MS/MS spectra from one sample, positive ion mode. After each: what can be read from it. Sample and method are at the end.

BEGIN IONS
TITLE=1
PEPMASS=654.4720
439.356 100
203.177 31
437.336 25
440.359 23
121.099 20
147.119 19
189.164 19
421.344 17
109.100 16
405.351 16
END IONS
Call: Ion formula probably C40H64NO6+. RT 16.4 min.
Peak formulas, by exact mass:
  439.356 C30H47O2+
  437.336 C30H45O2+
  421.344 C30H45O+
  405.351 C30H45+
  109.100 C8H13+

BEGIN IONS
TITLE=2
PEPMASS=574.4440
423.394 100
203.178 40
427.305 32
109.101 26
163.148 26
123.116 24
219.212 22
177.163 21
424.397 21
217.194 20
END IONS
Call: Tentative formulas, best first: C35H60NO5+, score 0.40. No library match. RT 15.7 min.

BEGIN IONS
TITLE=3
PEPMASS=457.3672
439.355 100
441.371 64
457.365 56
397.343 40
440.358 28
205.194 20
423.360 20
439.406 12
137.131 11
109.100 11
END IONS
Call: Ion formula probably C30H49O3+. This ion alone may not settle the call. RT 16.4 min.
Peak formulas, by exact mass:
  457.365 C30H49O3+ (precursor)
  439.355 C30H47O2+ loss of H2O
  397.343 C28H45O+ loss of C2H4O2
  205.194 C15H25+
  137.131 C10H17+
  109.100 C8H13+

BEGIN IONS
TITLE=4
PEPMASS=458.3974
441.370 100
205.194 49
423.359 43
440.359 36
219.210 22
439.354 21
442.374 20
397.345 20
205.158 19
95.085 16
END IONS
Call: Ion C30H52NO2+, likely [M+NH4]+ of C30H48O2; structure open. RT 16.1 min.
Peak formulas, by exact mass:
  441.370 C30H49O2+ loss of NH3
  423.359 C30H47O+ loss of H2O + NH3
  397.345 C28H45O+ loss of C2H7NO
  219.210 C16H27+
  205.194 C15H25+
  205.158 C14H21O+
  95.085 C7H11+

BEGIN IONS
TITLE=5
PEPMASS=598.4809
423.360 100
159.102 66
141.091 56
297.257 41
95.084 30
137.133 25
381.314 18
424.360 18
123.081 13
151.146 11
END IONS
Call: Ion formula probably C38H64NO4+. RT 16.3 min.
Peak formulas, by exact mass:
  424.360 C29H46NO+
  423.360 C30H47O+
  381.314 C27H41O+
  297.257 C22H33+
  159.102 C8H15O3+
  151.146 C11H19+
  141.091 C8H13O2+
  137.133 C10H17+
  123.081 C8H11O+
  95.084 C7H11+

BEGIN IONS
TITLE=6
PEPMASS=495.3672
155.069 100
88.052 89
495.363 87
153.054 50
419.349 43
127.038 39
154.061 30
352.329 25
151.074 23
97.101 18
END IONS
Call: Low-mass fragments fit 97.101 C7H13+. Formula: undetermined. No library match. RT 15.7 min.

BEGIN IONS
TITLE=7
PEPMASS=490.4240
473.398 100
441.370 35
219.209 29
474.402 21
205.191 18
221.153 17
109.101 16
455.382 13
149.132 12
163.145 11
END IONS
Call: Ion formula probably C31H56NO3+. RT 16.3 min.
Peak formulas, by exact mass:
  473.398 C31H53O3+ loss of NH3
  455.382 C31H51O2+ loss of H2O + NH3
  441.370 C30H49O2+ loss of CH7NO
  221.153 C14H21O2+
  219.209 C16H27+
  109.101 C8H13+

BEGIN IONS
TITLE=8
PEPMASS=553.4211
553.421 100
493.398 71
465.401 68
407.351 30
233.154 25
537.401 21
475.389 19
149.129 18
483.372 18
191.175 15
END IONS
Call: Losses from the precursor: C2H4O2 to 493.398. Tentative formulas, best first: C31H57N2O6+, score 0.28. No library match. RT 15.5 min.

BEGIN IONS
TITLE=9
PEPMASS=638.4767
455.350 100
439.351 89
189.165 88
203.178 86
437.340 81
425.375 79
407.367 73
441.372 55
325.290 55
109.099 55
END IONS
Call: Ion formula probably C40H64NO5+. RT 16.0 min.
Peak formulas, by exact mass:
  455.350 C30H47O3+
  441.372 C30H49O2+
  437.340 C30H45O2+
  425.375 C30H49O+
  407.367 C30H47+
  325.290 C24H37+

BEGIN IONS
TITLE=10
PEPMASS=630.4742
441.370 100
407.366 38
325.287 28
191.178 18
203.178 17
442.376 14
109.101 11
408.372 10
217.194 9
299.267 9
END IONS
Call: Ion formula probably C38H64NO6+. RT 16.3 min.
Peak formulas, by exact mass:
  441.370 C30H49O2+
  407.366 C30H47+
  325.287 C24H37+
  217.194 C16H25+
  109.101 C8H13+
Candidates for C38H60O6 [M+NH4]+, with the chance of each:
  C=C(C)C1CCC2(C(O)CC(=O)CC(=O)OCC)CCC3(C)C(CCC4C5(C)CCC(OC(C)=O)C(C)(C)C5CCC43C)C12, p=0.04
  C=C(C)C1CCC2(COC(=O)C3COC(C)(C)O3)CCC3(C)C(CCC4C5(C)CCC(OC(C)=O)C(C)(C)C5CCC43C)C12, p=0.04
  CC(=O)OC1CCC2(C)C(CCC3(C)C2CC=C2C4C(C)C(C)CCC4(C(=O)OCOC(=O)C(C)(C)C)CCC23C)C1(C)C, p=0.03
  not listed, p=0.89

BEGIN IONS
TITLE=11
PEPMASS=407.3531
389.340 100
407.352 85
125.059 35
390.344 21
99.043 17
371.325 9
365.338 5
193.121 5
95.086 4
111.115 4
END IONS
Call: The ion is C26H47O3+. A better scan would help confirm this. RT 15.5 min.
Peak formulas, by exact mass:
  407.352 C26H47O3+ (precursor)
  389.340 C26H45O2+ loss of H2O
  365.338 C24H45O2+ loss of C2H2O
  193.121 C12H17O2+
  125.059 C7H9O2+
  111.115 C8H15+
  99.043 C5H7O2+
  95.086 C7H11+

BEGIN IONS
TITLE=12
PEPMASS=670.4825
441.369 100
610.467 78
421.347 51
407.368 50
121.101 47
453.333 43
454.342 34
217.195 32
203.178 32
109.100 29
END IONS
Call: Formula: undetermined. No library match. RT 16.0 min.

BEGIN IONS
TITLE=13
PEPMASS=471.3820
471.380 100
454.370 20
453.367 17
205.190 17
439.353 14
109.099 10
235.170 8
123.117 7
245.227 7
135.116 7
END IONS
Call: The ion is C31H51O3+. RT 16.5 min.

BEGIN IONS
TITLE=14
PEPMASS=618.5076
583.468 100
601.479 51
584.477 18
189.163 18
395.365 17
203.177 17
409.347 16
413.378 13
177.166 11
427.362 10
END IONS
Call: Ion formula probably C38H68NO5+. RT 15.5 min.
Peak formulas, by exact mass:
  601.479 C38H65O5+ loss of NH3
  583.468 C38H63O4+ loss of H2O + NH3
  413.378 C29H49O+
  395.365 C29H47+

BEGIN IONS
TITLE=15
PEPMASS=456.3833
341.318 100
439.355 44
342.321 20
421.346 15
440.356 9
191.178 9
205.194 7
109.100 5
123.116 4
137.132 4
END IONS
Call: Ion formula probably C30H50NO2+. RT 15.9 min.
Peak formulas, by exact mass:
  439.355 C30H47O2+ loss of NH3
  421.346 C30H45O+ loss of H2O + NH3
  341.318 C25H41+
  205.194 C15H25+
  137.132 C10H17+
  109.100 C8H13+

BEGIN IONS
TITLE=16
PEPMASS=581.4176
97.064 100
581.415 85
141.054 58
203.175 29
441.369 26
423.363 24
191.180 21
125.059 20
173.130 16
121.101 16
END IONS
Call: Formula: undetermined. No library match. RT 16.1 min.

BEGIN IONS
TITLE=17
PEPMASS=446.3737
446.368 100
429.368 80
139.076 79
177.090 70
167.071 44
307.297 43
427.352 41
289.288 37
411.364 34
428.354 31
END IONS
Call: Tentative formulas, best first: C27H48N3O2+, score 0.24. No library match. RT 16.2 min.

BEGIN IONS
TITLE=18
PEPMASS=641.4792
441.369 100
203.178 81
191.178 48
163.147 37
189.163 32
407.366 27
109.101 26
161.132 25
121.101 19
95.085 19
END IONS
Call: Ion formula probably C40H65O6+. RT 16.4 min.
Peak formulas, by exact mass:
  441.369 C30H49O2+
  407.366 C30H47+
  109.101 C8H13+
  95.085 C7H11+

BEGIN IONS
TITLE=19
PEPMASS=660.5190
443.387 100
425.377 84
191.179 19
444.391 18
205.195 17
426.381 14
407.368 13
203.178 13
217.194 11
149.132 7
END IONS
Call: Ion formula probably C40H70NO6+. RT 16.2 min.
Peak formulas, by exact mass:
  443.387 C30H51O2+
  425.377 C30H49O+
  407.368 C30H47+
  217.194 C16H25+
  205.195 C15H25+

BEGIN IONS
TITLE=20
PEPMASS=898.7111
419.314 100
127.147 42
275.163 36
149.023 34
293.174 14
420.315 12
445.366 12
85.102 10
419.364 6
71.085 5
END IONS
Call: Low-mass fragments fit 127.147 C9H19+, 85.102 C6H13+, 71.085 C5H11+. Formula: undetermined. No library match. RT 15.7 min.

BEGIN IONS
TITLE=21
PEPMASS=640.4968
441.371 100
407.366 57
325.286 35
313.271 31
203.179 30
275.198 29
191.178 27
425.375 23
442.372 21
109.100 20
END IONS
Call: Ion formula probably C40H66NO5+. Likely class: Prenol lipids. RT 16.2 min.
Peak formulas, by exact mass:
  441.371 C30H49O2+
  425.375 C30H49O+
  407.366 C30H47+
  325.286 C24H37+
  313.271 C19H37O3+
  275.198 C18H27O2+
  109.100 C8H13+

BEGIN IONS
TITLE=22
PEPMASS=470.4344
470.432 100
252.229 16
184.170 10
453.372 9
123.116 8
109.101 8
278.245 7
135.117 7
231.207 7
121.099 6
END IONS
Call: Formula: undetermined. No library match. RT 16.7 min.

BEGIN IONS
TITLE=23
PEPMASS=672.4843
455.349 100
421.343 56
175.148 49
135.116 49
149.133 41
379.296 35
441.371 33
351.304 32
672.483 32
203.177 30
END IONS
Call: Ion C40H66NO7+, likely [M+NH4]+ of C40H62O7; structure open. RT 15.6 min.
Peak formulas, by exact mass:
  672.483 C40H66NO7+ (precursor)
  455.349 C30H47O3+
  441.371 C30H49O2+
  421.343 C30H45O+
  379.296 C27H39O+
  351.304 C26H39+
  175.148 C13H19+

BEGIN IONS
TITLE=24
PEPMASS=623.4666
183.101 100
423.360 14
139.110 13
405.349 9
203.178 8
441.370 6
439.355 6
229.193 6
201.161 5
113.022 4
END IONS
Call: Ion C40H63O5+, likely [M+H]+ of C40H62O5; structure open. Likely class: Prenol lipids. RT 16.4 min.
Peak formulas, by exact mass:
  441.370 C30H49O2+
  439.355 C30H47O2+
  423.360 C30H47O+
  405.349 C30H45+
  229.193 C17H25+
  183.101 C10H15O3+
  139.110 C9H15O+
  113.022 C5H5O3+
Candidates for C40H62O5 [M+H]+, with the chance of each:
  C=CCOC(=O)CC(C)(C)CC(=O)OC1CCC2(C)C(CCC3(C)C2CCC2C4C(C(=C)C)CCC4(C=O)CCC23C)C1(C)C, p=0.38
  not listed, p=0.62

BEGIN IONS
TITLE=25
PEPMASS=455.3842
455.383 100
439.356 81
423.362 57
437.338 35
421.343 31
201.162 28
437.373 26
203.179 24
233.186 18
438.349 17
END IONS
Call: Ion formula probably C31H51O2+. A better scan would help confirm this. RT 15.4 min.
Peak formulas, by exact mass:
  455.383 C31H51O2+ (precursor)
  439.356 C30H47O2+ loss of CH4
  437.373 C31H49O+ loss of H2O
  423.362 C30H47O+ loss of CH4O
  421.343 C30H45O+ loss of CH6O
  201.162 C15H21+

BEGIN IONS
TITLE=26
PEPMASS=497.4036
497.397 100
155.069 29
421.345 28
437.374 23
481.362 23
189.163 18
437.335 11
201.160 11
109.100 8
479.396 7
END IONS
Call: Losses from the precursor: H2O to 479.396. Tentative formulas, best first: C27H53N4O4+, score 0.13. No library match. RT 16.1 min.

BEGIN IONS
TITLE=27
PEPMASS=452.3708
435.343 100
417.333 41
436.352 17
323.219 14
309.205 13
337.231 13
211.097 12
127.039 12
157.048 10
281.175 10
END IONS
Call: Losses from the precursor: NH3 to 435.343, H2O + NH3 to 417.333. Tentative formulas, best first: C27H50NO4+, score 0.79. Top candidate: [M+NH4]+ of C27H46O4. Under C27H50NO4+: assigned ions: 435.343 C27H47O4+, 417.333 C27H45O3+, 323.219 C19H31O4+, 309.205 C18H29O4+, 281.175 C16H25O4+, 211.097 C11H15O4+, 157.048 C7H9O4+, 127.039 C6H7O3+. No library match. RT 15.9 min.

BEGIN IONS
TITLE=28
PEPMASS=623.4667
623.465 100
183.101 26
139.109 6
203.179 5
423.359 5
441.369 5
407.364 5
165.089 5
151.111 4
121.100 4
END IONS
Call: Ion formula probably C38H64NaO5+. This ion alone may not settle the call. RT 15.5 min.
Peak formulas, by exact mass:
  623.465 C38H64NaO5+ (precursor)
  139.109 C7H16NaO+

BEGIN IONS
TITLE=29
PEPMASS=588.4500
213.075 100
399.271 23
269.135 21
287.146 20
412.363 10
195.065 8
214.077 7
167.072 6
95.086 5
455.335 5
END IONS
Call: Ion C32H62NO8+, likely [M+NH4]+ of C32H58O8; structure open. RT 15.5 min.
Peak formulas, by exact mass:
  455.335 C26H47O6+
  399.271 C22H39O6+
  213.075 C10H13O5+
  195.065 C10H11O4+
  167.072 C9H11O3+
  95.086 C7H11+
Candidates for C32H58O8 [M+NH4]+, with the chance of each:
  tris(2-ethylhexyl) 2-acetyloxypropane-1,2,3-tricarboxylate, CCCCC(CC)COC(=O)CC(CC(=O)OCC(CC)CCCC)(OC(C)=O)C(=O)OCC(CC)CCCC, p=0.27
  not listed, p=0.73

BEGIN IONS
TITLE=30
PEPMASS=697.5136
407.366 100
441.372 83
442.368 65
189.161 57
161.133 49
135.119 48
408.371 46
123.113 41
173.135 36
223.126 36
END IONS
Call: Ion formula probably C42H69N2O6+. This ion alone may not settle the call. RT 16.4 min.
Peak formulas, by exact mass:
  442.368 C29H48NO2+

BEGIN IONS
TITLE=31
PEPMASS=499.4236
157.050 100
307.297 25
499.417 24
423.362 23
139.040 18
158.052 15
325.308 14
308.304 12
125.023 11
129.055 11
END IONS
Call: Ion formula probably C32H55N2O2+. A better scan would help confirm this. RT 15.8 min.

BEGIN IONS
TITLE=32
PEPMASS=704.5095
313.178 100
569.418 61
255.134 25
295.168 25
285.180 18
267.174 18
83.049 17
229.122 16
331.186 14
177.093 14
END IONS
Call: Ion formula probably C41H70NO8+. RT 16.5 min.
Peak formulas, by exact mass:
  569.418 C36H57O5+
  331.186 C20H27O4+
  313.178 C20H25O3+
  295.168 C20H23O2+
  267.174 C19H23O+
  229.122 C15H17O2+
  177.093 C11H13O2+
  83.049 C5H7O+

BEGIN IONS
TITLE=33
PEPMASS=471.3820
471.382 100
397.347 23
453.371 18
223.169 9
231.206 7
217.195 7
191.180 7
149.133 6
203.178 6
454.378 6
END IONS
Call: The ion is C31H51O3+. A better scan would help confirm this. RT 16.1 min.
Peak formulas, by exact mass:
  471.382 C31H51O3+ (precursor)
  453.371 C31H49O2+ loss of H2O
  397.347 C28H45O+ loss of C3H6O2
  223.169 C14H23O2+
  217.195 C16H25+

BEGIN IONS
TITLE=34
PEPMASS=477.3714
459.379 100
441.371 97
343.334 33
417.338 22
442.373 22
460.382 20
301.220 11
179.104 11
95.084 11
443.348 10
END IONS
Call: Formula: undetermined. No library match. RT 15.6 min.

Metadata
Source given for the study: eudicotyledons
Acquired on: Maxis II q-TOF
Preparation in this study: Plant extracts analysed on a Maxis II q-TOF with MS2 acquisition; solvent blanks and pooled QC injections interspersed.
Dataset: Various plant parts
